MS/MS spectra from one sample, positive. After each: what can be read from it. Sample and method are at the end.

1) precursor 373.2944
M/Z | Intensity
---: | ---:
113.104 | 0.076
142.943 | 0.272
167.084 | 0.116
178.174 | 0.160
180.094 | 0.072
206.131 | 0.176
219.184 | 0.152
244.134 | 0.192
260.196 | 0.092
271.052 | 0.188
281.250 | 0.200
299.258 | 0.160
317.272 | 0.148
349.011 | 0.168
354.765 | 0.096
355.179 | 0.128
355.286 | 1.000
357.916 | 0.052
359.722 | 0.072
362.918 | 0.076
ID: Ion formula probably C21H41O5+. A better scan would help confirm this. Observed at 6.2 min.

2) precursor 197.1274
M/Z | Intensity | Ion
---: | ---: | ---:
113.070 | 0.064 | C5H9N2O+ (C5H8O lost)
123.114 | 0.046 | 
137.101 | 0.040 | 
141.114 | 0.093 | 
151.983 | 0.025 | 
169.134 | 0.125 | C9H17N2O+ (CO lost)
197.127 | 1.000 | C10H17N2O2+ precursor
ID: Ion formula probably C10H17N2O2+. (p = 0.52). Observed at 6.2 min.
Structure candidates for C10H16N2O2 [M+H]+, most likely first: 0.11 C=CC1(C)CN2CC(=O)N(C)CC2O1 | 0.89 other

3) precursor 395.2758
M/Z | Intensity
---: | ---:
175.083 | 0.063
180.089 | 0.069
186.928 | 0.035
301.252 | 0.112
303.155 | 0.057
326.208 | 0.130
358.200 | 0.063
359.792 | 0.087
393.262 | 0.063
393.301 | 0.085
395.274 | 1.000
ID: Ion formula probably C21H40NaO5+. This ion alone may not settle the call. Observed at 6.2 min.

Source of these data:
Sample origin: Staphylococcus epidermidis
Instrument: maXis
Medium: Tryptic Soy Broth
Extract: methanol
Material: bacterial culture supernatant extract
Setting: healthy human skin isolate
Title: Staphylococcus healthy skin isolates
